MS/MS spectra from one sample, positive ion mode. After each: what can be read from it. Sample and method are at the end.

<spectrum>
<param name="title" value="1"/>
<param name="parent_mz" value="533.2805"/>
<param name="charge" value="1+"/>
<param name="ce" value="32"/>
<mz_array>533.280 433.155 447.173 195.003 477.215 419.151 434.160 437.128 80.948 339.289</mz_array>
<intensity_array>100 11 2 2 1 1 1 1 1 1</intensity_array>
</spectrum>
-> Best ion formula, uncertain: C35H37N2O3+. This spectrum alone may not be enough to confirm it. Estimated probability 0.68. tR 15.1 min.
Assigned peaks: m/z 433.155 C28H21N2O3+ | m/z 533.280 precursor
Possible structures for C35H36N2O3 [M+H]+ (probability): 2-Anilino-3-methyl-6-(dibutylamino)fluoran, CCCCN(CCCC)c1ccc2c(c1)Oc1cc(C)c(Nc3ccccc3)cc1C21OC(=O)c2ccccc21 0.39 | something else 0.61

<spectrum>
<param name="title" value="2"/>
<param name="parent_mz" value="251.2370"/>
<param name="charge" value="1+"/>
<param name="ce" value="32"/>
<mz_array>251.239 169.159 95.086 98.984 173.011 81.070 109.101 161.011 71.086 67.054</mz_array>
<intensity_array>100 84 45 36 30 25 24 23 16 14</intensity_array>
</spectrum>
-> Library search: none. No formula scored well. Small ions: 169.159 C11H21O+, 109.101 C8H13+, 95.086 C7H11+, 81.070 C6H9+, 71.086 C5H11+, 67.054 C5H7+. The spectrum may be mixed. tR 15.1 min.

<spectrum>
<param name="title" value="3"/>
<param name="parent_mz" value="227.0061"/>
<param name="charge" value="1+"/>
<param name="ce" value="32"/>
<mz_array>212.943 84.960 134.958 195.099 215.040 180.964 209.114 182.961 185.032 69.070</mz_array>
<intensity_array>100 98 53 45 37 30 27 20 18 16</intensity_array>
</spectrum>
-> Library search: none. No formula scored well. The spectrum may be mixed. tR 15.1 min.

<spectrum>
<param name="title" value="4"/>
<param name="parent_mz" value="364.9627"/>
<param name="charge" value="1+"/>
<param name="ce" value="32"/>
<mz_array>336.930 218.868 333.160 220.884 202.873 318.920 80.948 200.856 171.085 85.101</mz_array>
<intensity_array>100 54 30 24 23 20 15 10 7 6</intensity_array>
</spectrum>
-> Reads as inorganic or metal-containing ion. Estimated probability 0.80. tR 15.1 min.

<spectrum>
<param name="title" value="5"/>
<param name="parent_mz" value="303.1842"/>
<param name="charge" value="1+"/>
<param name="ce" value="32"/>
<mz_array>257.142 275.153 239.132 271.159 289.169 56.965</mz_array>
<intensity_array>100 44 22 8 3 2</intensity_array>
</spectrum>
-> Reads as metal adduct ion. Estimated probability 0.65. tR 15.1 min.

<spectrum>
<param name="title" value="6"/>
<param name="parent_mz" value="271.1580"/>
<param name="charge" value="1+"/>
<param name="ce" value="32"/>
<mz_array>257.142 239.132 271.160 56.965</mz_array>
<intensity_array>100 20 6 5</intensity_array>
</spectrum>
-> Probably not a sample metabolite as such: calcium adduct ion, CaC13H27O3+. Estimated probability 0.82. tR 15.1 min.

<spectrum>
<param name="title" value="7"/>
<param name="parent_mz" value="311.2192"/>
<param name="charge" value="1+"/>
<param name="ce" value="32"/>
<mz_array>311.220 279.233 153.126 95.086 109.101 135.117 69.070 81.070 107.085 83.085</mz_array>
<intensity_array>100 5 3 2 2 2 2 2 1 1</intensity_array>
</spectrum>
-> Best ion formula, uncertain: C16H32NaO4+. This scan alone may not settle the call. Estimated probability 0.75. tR 15.1 min.
Assigned peaks: m/z 69.070 C5H9+ | m/z 81.070 C6H9+ | m/z 83.085 C6H11+ | m/z 95.086 C7H11+ | m/z 107.085 C8H11+ | m/z 109.101 C8H13+ | m/z 135.117 C10H15+ | m/z 311.220 precursor

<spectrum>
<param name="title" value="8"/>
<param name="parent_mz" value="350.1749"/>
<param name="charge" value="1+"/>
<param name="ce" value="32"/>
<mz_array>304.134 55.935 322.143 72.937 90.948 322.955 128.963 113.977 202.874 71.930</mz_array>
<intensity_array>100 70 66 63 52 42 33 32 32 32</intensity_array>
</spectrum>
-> Probably not a sample metabolite as such: iron adduct ion, FeC15H34O5+. Estimated probability 0.83. tR 15.1 min.

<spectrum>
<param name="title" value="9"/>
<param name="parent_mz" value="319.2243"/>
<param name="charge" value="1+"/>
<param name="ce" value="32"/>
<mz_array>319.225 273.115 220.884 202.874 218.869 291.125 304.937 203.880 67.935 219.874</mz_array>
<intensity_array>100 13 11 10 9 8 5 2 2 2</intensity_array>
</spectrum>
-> Best ion formula, uncertain: C18H32NaO3+. Another ion of the same compound would help confirm this. tR 15.2 min.

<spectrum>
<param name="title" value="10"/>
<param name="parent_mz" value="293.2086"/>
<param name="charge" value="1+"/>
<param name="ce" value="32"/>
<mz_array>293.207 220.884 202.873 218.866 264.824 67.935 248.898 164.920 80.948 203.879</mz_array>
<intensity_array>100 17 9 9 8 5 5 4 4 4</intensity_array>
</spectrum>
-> Reads as inorganic or metal-containing ion. Estimated probability 0.80. tR 15.2 min.

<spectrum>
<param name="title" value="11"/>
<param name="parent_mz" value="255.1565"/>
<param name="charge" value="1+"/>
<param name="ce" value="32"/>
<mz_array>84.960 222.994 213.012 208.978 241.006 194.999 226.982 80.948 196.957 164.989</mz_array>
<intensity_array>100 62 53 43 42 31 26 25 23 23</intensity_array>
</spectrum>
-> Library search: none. No formula scored well. The spectrum may be mixed. tR 15.2 min.

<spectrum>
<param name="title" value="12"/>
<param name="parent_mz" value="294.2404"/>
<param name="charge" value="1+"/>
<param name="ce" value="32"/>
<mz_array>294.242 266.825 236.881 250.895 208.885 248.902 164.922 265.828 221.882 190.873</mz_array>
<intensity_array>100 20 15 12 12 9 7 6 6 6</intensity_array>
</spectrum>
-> The ion is C16H33NNaO2+. Another ion of the same compound would help confirm this. tR 15.2 min.

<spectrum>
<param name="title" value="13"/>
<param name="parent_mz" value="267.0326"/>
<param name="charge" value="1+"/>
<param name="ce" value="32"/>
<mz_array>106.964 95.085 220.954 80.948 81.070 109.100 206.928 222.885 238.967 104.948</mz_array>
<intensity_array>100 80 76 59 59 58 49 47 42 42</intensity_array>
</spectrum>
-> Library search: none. No formula scored well. Small ions: 81.070 C6H9+. The spectrum may be mixed. tR 15.2 min.

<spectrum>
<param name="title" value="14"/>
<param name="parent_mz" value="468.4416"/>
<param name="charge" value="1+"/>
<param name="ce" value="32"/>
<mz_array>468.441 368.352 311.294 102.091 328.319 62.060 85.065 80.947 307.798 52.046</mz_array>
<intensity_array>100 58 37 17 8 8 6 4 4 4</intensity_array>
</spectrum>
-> [M+H]+ of C29H57NO3; probably CCCCCCCCCCCCCCCCCC(=O)OCCN1C(C)(C)CC(O)CC1(C)C or a near isomer. Class: Fatty Acyls. Estimated probability 0.70. tR 15.2 min.
Assigned peaks: m/z 62.060 C2H8NO+ | m/z 85.065 C5H9O+ | m/z 102.091 C5H12NO+ | m/z 311.294 C20H39O2+ | m/z 368.352 C23H46NO2+ | m/z 468.441 precursor
Possible structures for C29H57NO3 [M+H]+ (probability): CCCCCCCCCCCCCCCCCC(=O)OCCN1C(C)(C)CC(O)CC1(C)C 0.70 | something else 0.30

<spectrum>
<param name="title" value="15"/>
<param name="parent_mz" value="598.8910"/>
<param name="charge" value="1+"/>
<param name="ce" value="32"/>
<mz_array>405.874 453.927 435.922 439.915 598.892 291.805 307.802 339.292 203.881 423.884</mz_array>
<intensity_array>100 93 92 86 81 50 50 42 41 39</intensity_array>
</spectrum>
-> Reads as inorganic or metal-containing ion. Estimated probability 0.80. tR 15.3 min.

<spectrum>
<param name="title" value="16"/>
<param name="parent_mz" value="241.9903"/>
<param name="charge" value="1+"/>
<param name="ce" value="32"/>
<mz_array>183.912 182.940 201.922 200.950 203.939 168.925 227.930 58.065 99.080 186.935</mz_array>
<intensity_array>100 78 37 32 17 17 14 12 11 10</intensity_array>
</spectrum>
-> Reads as inorganic or metal-containing ion. Estimated probability 0.80. tR 15.3 min.

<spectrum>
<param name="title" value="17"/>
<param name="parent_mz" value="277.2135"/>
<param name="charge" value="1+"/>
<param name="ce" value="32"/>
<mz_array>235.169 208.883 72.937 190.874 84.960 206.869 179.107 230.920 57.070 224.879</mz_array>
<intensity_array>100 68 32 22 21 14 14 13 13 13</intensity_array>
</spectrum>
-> The ion is C16H30NaO2+. Another ion of the same compound would help confirm this. Some main peaks are unassigned, so the spectrum may be mixed. tR 15.3 min.

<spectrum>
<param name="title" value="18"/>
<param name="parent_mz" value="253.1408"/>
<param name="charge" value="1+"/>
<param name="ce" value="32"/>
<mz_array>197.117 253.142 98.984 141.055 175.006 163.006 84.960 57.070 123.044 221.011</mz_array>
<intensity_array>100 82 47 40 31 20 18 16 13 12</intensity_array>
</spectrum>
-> Best ion formula, uncertain: C12H22NaO4+. This spectrum alone may not be enough to confirm it. Estimated probability 0.64. The spectrum may be mixed. tR 15.3 min.
Assigned peaks: m/z 57.070 C4H9+ | m/z 123.044 C7H7O2+ | m/z 141.055 C7H9O3+ | m/z 197.117 C11H17O3+ (CH5NaO lost) | m/z 253.142 precursor

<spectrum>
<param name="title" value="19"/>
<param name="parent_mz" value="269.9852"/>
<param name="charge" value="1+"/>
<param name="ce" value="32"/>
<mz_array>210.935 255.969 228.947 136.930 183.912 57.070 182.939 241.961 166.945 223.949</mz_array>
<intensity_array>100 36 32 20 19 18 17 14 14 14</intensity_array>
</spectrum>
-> Probably not a sample metabolite as such: iron adduct ion, FeC6H14O6S+. Estimated probability 0.77. tR 15.3 min.

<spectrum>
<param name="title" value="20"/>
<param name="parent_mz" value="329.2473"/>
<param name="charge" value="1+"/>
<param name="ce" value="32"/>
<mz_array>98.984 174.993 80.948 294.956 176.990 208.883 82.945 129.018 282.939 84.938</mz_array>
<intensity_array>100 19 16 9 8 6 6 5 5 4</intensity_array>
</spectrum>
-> The ion is C22H33O2+. This scan alone may not settle the call. Some main peaks are unassigned, so the spectrum may be mixed. The spectrum may be mixed. tR 15.3 min.

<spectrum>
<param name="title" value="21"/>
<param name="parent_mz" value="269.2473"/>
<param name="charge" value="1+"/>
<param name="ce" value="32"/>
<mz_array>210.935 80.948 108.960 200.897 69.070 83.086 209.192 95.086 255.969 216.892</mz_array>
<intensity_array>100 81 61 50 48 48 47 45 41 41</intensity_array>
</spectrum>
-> Ion C17H33O2+, likely [M+H]+ of C17H32O2; structure open. The spectrum may be mixed. tR 15.3 min.

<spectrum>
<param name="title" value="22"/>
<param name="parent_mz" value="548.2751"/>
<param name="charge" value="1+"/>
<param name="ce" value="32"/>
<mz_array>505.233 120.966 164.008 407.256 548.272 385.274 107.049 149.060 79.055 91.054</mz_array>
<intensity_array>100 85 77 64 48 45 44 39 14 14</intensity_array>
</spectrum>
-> A weak lead: LPE 22:6, C27H44NO7P, [M+Na]+. Estimated probability 0.59. tR 15.3 min.
Assigned peaks: m/z 79.055 C6H7+ | m/z 91.054 C7H7+ | m/z 107.049 C7H7O+ | m/z 149.060 C9H9O2+ | m/z 164.008 C2H8NNaO4P+ | m/z 385.274 C25H37O3+ | m/z 407.256 C25H36NaO3+ | m/z 505.233 C25H39NaO7P+ (C2H5N lost) | m/z 548.272 precursor

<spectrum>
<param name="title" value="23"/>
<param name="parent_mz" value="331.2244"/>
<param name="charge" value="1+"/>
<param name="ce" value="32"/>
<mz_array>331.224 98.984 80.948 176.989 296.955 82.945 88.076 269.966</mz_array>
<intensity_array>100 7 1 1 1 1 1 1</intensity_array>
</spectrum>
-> Best ion formula, uncertain: C19H32NaO3+. Another ion of the same compound would help confirm this. Estimated probability 0.78. tR 15.4 min.

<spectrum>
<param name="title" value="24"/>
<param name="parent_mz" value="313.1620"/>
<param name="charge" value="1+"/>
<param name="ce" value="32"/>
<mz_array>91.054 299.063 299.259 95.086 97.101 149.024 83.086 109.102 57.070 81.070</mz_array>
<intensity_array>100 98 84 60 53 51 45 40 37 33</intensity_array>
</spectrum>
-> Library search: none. No formula scored well. Small ions: 109.102 C8H13+, 97.101 C7H13+, 95.086 C7H11+, 91.054 C7H7+, 83.086 C6H11+, 81.070 C6H9+, 57.070 C4H9+. The spectrum may be mixed. tR 15.4 min.

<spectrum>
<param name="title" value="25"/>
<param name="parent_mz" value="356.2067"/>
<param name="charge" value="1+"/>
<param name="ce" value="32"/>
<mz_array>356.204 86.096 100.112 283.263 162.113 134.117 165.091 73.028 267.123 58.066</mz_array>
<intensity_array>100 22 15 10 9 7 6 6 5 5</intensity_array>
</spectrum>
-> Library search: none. No formula scored well. Small ions: 162.113 C7H16NO3+, 100.112 C6H14N+, 86.096 C5H12N+, 73.028 C3H5O2+, 58.066 C3H8N+. tR 15.4 min.

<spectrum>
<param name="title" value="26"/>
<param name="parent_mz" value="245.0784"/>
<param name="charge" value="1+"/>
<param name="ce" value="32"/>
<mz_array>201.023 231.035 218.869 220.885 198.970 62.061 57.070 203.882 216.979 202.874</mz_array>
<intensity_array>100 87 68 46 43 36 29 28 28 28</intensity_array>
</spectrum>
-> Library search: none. No formula scored well. Small ions: 62.061 C2H8NO+, 57.070 C4H9+. The spectrum may be mixed. tR 15.4 min.

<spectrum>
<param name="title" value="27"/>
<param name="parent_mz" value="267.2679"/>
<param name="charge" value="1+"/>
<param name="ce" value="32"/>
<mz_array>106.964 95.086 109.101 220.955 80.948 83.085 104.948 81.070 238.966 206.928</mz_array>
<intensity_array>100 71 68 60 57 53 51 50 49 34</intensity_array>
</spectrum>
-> Best ion formula, uncertain: C18H35O+. The spectrum may be mixed. tR 15.4 min.

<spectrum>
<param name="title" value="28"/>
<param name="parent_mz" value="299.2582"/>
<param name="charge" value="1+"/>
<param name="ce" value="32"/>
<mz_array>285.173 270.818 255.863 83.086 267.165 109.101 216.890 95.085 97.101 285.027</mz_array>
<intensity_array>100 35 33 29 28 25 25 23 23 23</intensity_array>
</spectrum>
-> The ion is C18H35O3+. This scan alone may not settle the call. Some main peaks are unassigned, so the spectrum may be mixed. tR 15.4 min.

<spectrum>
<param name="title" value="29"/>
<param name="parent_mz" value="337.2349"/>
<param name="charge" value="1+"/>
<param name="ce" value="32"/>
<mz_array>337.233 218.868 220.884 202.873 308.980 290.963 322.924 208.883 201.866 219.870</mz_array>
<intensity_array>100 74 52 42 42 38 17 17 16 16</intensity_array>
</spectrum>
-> Best ion formula, uncertain: C18H34NaO4+. Another ion of the same compound would help confirm this. Some main peaks are unassigned, so the spectrum may be mixed. The spectrum may be mixed. tR 15.4 min.

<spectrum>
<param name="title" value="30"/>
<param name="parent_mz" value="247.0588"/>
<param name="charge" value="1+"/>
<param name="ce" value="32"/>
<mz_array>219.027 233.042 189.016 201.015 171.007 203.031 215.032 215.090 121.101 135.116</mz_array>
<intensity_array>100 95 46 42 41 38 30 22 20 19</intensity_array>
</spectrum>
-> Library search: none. No formula scored well. Mass differences fit C2H4 to 219.027, CH4O to 215.032. tR 15.4 min.

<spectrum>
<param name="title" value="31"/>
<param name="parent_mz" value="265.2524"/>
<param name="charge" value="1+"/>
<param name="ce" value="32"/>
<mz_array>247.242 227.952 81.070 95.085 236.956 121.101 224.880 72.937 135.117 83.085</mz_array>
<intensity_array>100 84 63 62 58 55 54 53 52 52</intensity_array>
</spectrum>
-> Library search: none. No formula scored well. Mass differences fit H2O to 247.242. Small ions: 135.117 C10H15+, 121.101 C9H13+, 95.085 C7H11+, 83.085 C6H11+, 81.070 C6H9+. The spectrum may be mixed. tR 15.4 min.

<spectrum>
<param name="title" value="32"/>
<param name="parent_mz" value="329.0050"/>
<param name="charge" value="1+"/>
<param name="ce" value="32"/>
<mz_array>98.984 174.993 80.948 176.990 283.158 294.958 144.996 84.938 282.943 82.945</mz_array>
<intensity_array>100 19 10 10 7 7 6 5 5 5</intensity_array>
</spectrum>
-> Reads as inorganic or metal-containing ion. Estimated probability 0.80. tR 15.4 min.

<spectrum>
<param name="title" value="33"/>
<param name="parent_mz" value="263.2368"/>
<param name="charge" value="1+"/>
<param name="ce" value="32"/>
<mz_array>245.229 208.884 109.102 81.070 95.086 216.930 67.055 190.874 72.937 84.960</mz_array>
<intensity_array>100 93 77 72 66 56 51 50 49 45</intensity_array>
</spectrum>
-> The ion is C18H31O+. The spectrum may be mixed. tR 15.4 min.

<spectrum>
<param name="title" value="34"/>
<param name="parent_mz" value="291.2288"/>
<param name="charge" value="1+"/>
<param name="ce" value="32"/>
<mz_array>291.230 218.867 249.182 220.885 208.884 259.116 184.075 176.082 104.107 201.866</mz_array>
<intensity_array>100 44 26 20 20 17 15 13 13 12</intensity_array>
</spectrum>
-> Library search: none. No formula scored well. Mass differences fit C3H6 to 249.182. Small ions: 104.107 C5H14NO+. The spectrum may be mixed. tR 15.5 min.

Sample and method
Mass spectrometer: Thermo Q Exactive HF-X Orbitrap
Run type: pooled QC
Sample metadata: chromatography: Reversed phase; Acquity UPLC HSS T3 C18 (100 x 2.1mm, 1.8um); material: Seminal plasma
Study: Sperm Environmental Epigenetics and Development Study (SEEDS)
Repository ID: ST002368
